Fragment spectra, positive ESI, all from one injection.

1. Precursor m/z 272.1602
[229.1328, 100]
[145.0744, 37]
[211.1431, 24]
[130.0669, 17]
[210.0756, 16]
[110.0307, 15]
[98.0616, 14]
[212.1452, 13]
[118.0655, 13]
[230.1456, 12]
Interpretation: No annotation. It comes off at 0.7 min.

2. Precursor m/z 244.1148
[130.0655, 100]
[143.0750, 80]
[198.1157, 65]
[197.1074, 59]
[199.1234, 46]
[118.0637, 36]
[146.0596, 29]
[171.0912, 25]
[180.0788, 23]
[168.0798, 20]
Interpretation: By mass alone: 130.0655 C9H8N+. Possible markers: 130.0655 (indole methylene). It comes off at 1.7 min.

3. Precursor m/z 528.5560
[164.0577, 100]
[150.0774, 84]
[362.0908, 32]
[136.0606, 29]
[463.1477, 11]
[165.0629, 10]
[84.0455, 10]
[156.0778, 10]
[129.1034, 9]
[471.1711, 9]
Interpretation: By mass alone: 129.1034 C6H13N2O+, 84.0455 C4H6NO+. It comes off at 2.7 min.

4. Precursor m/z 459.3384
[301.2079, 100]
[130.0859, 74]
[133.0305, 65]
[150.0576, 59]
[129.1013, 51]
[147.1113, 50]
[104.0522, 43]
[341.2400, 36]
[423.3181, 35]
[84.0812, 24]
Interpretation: Mass differences fit 2 H2O to 423.3181. By mass alone: 84.0812 C5H10N+. Possible markers: 84.0812 (lysine or pipecolate immonium). It comes off at 3.8 min.

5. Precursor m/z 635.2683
[287.1367, 100]
[305.1465, 61] "C11H21N4O6+"
[183.1011, 30] "C10H15O3+"
[129.1013, 27] "C6H13N2O+"
[245.1283, 25] "C14H17N2O2+"
[288.1446, 24] "C13H22NO6+"
[304.1414, 21]
[633.4091, 19]
[197.1206, 17] "C14H15N+•"
[303.1329, 17] "C16H19N2O4+"
Interpretation: Likely formula C33H38N4O9 ([M+H]+, ion C33H39N4O9+). This scan alone may not settle the call. It comes off at 4.0 min.

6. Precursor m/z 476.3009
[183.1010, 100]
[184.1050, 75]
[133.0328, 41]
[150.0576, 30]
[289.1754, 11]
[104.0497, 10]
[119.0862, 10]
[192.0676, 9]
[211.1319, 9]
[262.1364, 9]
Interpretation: By mass alone: 119.0862 C9H11+, 104.0497 C7H6N+. It comes off at 4.3 min.

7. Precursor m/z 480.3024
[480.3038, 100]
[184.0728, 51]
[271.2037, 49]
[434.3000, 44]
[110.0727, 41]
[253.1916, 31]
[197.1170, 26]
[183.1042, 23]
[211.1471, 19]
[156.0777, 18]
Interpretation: Mass differences fit CH2O2 to 434.3000. It comes off at 4.6 min.

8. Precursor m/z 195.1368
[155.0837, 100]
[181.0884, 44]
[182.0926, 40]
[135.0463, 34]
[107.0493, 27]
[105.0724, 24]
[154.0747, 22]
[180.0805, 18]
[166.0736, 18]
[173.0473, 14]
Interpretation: No confident match or formula. It comes off at 4.7 min.

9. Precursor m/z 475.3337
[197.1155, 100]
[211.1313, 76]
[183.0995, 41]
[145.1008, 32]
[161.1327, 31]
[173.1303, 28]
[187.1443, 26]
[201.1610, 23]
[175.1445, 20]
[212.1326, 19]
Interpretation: By mass alone: 161.1327 C12H17+, 145.1008 C11H13+. It comes off at 5.1 min.

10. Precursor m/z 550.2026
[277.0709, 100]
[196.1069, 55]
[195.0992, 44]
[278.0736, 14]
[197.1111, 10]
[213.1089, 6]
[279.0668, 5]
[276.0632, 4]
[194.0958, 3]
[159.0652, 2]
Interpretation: Candidate ion formulas, none certain: C25H32N3O11+ (score 0.12, explains 93%). It comes off at 5.1 min.

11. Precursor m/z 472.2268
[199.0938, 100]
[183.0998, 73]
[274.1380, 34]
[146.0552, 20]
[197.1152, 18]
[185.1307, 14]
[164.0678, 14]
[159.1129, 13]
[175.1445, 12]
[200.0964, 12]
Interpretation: Unknown. It comes off at 5.2 min.

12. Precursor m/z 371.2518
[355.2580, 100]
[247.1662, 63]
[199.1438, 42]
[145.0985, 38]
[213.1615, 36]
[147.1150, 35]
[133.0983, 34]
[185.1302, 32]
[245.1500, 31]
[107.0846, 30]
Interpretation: Candidate ion formulas, none certain: C19H35N2O5+ (score 0.37, explains 75%). It comes off at 5.2 min.

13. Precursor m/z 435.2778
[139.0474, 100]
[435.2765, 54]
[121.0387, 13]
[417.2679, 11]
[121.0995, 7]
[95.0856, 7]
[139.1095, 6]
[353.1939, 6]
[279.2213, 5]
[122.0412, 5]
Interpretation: Mass differences fit H2O to 417.2679. By mass alone: 95.0856 C7H11+. It comes off at 5.3 min.

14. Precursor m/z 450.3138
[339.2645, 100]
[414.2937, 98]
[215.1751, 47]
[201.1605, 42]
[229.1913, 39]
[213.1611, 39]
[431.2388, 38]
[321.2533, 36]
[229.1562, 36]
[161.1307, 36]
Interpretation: Ion formula probably C26H42NO5+. What was isolated is the M+2 isotope of that ion. It comes off at 5.4 min.

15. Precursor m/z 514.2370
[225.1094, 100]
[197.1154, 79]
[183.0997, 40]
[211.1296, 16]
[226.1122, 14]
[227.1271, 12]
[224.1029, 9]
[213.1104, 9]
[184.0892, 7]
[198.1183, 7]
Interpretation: Candidate ion formulas, none certain: C27H36N3O5S+ (score 0.15, explains 97%). It comes off at 5.4 min.

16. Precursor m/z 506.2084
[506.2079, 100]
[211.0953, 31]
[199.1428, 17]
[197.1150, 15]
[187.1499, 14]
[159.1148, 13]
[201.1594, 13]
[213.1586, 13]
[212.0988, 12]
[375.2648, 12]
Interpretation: Unassigned. It comes off at 5.8 min.

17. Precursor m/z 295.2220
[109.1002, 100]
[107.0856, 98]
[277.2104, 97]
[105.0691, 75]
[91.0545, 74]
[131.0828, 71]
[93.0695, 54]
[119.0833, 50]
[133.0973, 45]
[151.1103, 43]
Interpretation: Candidate ion formulas, none certain: C13H31N2O5+ (score 0.18, explains 64%). Mass differences fit H2O to 277.2104. By mass alone: 107.0856 C8H11+, 93.0695 C7H9+, 91.0545 C7H7+. Possible markers: 91.0545 (benzyl or tropylium). It comes off at 5.8 min.

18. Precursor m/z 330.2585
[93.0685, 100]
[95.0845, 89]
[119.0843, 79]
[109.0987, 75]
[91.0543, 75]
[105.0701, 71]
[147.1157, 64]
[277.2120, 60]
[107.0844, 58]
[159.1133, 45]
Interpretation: By mass alone: 105.0701 C8H9+, 91.0543 C7H7+. Possible markers: 91.0543 (benzyl or tropylium). It comes off at 5.8 min.

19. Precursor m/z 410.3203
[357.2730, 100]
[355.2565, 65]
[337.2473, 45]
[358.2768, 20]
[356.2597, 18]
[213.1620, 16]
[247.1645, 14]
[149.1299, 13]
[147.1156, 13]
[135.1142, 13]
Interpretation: Ion formula probably C24H42NO4+. What was isolated is the M+2 isotope of that ion. It comes off at 6.0 min.

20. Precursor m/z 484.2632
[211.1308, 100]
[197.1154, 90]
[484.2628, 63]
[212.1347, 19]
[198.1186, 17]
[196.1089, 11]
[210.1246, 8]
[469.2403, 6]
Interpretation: Ion formula probably C21H43NO9P+. This scan alone may not settle the call. It comes off at 6.1 min.

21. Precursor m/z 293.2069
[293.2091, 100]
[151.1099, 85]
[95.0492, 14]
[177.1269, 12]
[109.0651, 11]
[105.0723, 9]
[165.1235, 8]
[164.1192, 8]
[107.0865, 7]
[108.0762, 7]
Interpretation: By mass alone: 107.0865 C8H11+. It comes off at 6.2 min.

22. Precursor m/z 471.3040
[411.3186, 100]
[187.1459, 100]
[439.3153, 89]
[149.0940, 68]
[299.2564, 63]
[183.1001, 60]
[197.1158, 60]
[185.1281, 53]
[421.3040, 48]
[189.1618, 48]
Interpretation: Unassigned. It comes off at 6.4 min.

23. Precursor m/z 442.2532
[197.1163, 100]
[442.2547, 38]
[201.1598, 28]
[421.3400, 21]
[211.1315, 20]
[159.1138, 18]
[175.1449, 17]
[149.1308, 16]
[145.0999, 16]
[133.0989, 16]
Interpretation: Not annotated. It comes off at 6.5 min.

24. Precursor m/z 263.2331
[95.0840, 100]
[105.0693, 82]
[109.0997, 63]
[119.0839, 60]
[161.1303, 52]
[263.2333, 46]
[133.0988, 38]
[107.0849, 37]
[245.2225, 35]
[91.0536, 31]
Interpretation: Mass differences fit H2O to 245.2225. It comes off at 6.7 min.

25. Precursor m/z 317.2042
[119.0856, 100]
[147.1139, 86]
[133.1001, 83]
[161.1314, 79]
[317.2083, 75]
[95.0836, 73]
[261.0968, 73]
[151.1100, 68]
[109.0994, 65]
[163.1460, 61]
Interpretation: By mass alone: 119.0856 C9H11+. It comes off at 6.7 min.

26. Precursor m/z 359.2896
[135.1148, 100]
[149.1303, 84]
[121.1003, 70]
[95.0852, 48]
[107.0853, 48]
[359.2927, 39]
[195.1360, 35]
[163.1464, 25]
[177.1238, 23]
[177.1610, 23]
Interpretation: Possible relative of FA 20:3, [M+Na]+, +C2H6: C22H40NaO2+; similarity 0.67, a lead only. By mass alone: 107.0853 C8H11+, 95.0852 C7H11+. It comes off at 6.9 min.

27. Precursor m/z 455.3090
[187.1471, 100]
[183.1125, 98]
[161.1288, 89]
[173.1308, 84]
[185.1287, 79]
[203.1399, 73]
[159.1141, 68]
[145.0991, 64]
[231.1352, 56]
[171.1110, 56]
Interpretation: No annotation. It comes off at 6.9 min.

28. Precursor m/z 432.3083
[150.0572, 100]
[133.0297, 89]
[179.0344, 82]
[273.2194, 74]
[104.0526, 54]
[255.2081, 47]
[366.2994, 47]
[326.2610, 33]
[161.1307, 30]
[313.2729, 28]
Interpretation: No confident match or formula. It comes off at 6.9 min.

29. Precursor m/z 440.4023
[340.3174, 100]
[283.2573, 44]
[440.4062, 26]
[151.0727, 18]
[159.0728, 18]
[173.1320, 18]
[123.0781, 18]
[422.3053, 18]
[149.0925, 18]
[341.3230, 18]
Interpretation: Unassigned. It comes off at 7.0 min.

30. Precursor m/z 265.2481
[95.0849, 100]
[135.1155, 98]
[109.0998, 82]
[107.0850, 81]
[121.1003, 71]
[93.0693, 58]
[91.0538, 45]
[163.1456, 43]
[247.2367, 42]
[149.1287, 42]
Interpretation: Mass differences fit H2O to 247.2367. It comes off at 7.1 min.

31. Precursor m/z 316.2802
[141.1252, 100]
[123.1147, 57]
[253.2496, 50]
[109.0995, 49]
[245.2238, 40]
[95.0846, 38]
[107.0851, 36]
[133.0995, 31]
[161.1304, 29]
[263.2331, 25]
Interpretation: By mass alone: 107.0851 C8H11+. It comes off at 7.3 min.

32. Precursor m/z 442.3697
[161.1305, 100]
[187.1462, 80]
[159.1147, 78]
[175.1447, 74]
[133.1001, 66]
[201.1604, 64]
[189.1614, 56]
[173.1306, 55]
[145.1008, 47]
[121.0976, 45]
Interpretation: By mass alone: 145.1008 C11H13+. It comes off at 7.4 min.

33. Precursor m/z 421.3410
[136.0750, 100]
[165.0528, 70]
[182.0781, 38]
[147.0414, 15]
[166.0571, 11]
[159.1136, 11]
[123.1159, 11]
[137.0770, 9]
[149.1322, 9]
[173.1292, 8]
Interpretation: By mass alone: 149.1322 C11H17+. It comes off at 7.5 min.

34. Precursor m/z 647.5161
[335.2537, 100] "C19H36NaO3+"
[337.0982, 26]
[645.4585, 13]
[336.2520, 13]
[211.1352, 7]
[234.9779, 5]
[592.1641, 5]
[212.1369, 5]
[80.9494, 4]
[352.1924, 4]
Interpretation: Ion formula probably C38H72NaO6+. This scan alone may not settle the call. It comes off at 8.2 min.

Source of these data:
Organism or sample type: Mus musculus
Acquired on: impact
Material: caecum tissue
Method: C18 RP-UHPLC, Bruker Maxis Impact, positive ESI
Extract: methanol-water (1:1)
Health: healthy
Dataset: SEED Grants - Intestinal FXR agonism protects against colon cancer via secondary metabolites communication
